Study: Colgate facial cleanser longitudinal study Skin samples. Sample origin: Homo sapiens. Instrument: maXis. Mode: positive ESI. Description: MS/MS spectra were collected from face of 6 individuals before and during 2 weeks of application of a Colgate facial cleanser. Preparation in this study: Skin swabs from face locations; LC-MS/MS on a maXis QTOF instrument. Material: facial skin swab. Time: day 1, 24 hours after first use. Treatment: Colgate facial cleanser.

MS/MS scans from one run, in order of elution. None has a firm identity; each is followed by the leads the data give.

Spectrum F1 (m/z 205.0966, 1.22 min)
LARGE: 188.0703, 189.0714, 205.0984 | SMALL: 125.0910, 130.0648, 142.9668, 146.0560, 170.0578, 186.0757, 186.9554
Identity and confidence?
Tentatively Tryptophan, NC(Cc1c[nH]c2ccccc12)C(=O)O or a related isomer (C11H12N2O2, [M+H]+). This scan alone may not settle the call.
Peak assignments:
  m/z 205.0984 C11H13N2O2+ precursor
  m/z 188.0703 C11H10NO2+ (NH3 lost)
  m/z 130.0648 C9H8N+ (C2H5NO2 lost)
Candidates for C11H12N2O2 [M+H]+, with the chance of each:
  Tryptophan, NC(Cc1c[nH]c2ccccc12)C(=O)O: 0.41
  something else: 0.59

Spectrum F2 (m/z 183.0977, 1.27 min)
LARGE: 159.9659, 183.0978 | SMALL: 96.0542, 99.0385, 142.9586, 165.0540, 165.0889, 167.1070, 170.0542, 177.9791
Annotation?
Ion formula probably C6H11N6O+. This scan alone may not settle the call.

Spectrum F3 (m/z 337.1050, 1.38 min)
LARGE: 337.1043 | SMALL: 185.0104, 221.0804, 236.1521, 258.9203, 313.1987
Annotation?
Ion formula probably C18H18NaO5+. Another ion of the same compound would help confirm this.

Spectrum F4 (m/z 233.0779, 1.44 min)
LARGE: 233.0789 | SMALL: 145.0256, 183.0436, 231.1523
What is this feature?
Ion formula probably C11H14NaO4+. Another ion of the same compound would help confirm this.

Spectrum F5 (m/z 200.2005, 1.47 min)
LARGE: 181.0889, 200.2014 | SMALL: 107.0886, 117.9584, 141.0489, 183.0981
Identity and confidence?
Ion formula C12H26NO+; adduct and structure open.

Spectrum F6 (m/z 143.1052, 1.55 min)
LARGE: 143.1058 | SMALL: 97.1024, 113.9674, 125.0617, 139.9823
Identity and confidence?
Ion formula probably C8H15O2+. This scan alone may not settle the call.

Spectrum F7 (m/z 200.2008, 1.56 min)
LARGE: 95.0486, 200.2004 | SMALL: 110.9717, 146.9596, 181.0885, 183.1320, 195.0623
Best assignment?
Ion formula probably C12H26NO+.

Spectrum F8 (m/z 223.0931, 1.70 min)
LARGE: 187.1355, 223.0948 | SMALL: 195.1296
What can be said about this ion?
Ion formula probably C10H16NaO4+. This scan alone may not settle the call.

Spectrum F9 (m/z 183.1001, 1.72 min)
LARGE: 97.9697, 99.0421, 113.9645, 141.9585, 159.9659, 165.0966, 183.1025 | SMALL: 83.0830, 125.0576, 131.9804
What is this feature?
Ion formula probably C10H15O3+. This scan alone may not settle the call. Much of the strong signal is not assigned to this ion.

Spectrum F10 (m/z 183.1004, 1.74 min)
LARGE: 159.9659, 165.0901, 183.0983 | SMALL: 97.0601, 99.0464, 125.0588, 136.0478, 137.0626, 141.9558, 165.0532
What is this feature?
Mass differences fit H2O to 165.0901.

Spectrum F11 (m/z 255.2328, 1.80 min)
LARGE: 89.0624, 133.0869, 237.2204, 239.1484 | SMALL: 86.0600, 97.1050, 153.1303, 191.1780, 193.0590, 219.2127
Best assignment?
Ion formula C16H31O2+; adduct and structure open. This scan alone may not settle the call. Much of the strong signal is not assigned to this ion.

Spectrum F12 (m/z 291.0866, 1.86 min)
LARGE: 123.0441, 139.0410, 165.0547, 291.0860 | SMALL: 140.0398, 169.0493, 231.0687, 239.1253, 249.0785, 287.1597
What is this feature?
Ion formula C15H15O6+; adduct and structure open. This scan alone may not settle the call.

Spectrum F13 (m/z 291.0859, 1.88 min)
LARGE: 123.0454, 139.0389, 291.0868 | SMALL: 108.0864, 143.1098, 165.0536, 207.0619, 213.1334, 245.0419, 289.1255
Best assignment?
Tentatively epicatechin, Oc1cc(O)c2c(c1)OC(c1ccc(O)c(O)c1)C(O)C2 or a related isomer (C15H14O6, [M+H]+).

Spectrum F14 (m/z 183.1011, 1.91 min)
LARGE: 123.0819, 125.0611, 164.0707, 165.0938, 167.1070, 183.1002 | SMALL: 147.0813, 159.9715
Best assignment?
Ion formula C10H15O3+; adduct and structure open. This scan alone may not settle the call.

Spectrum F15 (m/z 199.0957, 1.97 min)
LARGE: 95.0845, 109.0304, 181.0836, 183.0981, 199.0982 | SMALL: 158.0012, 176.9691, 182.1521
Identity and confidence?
Ion formula probably C10H15O4+. This scan alone may not settle the call.
